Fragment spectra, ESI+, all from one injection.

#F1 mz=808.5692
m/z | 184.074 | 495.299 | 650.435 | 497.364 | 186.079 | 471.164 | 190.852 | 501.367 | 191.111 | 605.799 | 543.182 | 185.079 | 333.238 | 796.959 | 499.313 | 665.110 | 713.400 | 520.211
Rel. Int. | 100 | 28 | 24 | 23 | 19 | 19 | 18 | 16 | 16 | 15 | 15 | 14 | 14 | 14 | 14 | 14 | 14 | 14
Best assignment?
C42H83NO11P+; most likely C42H82NO11P as [M+H]+. No structure assigned. Elutes at 453 s.

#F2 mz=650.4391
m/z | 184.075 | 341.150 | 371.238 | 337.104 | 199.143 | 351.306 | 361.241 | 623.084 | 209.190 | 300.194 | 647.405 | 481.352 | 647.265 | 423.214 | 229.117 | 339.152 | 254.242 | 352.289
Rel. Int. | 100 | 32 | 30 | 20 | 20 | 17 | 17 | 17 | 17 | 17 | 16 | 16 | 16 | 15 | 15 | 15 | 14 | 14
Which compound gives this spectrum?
Likely the lipid PC 25:1;O (C33H64NO9P, [M+H]+). Elutes at 453 s.

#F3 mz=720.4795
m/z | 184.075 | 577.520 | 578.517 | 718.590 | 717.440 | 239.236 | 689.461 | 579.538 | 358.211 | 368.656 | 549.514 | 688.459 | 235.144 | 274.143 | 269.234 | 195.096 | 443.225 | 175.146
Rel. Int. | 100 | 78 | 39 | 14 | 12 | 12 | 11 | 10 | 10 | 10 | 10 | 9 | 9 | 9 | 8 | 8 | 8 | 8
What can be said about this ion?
Likely the lipid PS 31:1 (C37H70NO10P, [M+H]+). Elutes at 457 s.

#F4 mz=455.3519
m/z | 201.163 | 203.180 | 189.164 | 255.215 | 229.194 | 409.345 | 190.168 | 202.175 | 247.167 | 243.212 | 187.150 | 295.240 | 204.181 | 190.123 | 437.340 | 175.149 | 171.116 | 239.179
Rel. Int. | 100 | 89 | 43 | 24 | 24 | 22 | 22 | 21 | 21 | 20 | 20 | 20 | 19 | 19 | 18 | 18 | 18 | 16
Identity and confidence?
Ion formula C30H47O3+; adduct and structure open. A better scan would help confirm this. Elutes at 458 s.

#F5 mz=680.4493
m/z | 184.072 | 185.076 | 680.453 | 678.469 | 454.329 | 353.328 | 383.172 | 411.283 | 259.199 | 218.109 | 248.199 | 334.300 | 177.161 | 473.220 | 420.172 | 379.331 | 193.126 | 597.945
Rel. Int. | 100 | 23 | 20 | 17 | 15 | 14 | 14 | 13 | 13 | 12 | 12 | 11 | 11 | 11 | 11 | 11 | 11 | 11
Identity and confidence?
Tentatively the lipid PS 28:0 (C34H66NO10P, [M+H]+). Elutes at 467 s.
Fragment ions: m/z 184.072 C9H12O4+•; m/z 454.329 C22H49NO6P+; m/z 680.453 C34H67NO10P+ precursor

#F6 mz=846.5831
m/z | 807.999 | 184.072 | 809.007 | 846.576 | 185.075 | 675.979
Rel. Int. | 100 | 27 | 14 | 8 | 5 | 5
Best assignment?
Tentative composition C45H85NO11P+. A better scan would help confirm this. Much of the strong signal is not assigned to this ion. Elutes at 467 s.

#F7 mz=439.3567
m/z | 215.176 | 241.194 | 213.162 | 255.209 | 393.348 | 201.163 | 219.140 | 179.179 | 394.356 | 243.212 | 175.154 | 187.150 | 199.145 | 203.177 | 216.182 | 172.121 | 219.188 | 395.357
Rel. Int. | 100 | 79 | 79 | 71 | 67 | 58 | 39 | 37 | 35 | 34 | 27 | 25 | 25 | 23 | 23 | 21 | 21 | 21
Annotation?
Ion formula C30H47O2+; adduct and structure open. Elutes at 467 s.

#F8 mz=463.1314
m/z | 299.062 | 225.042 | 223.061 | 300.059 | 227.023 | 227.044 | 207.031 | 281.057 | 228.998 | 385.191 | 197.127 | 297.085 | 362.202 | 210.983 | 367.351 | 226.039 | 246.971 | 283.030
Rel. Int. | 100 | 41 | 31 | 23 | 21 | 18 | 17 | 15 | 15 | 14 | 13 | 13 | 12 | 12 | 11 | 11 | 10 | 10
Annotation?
Ion formula C23H22F3N2O3S+; adduct and structure open. A better scan would help confirm this. Elutes at 470 s.
Fragment ions: m/z 197.127 C10H17N2O2+; m/z 227.044 C10H9F2N2S+

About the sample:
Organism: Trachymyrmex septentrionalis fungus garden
Mass spectrometer: maXis
Study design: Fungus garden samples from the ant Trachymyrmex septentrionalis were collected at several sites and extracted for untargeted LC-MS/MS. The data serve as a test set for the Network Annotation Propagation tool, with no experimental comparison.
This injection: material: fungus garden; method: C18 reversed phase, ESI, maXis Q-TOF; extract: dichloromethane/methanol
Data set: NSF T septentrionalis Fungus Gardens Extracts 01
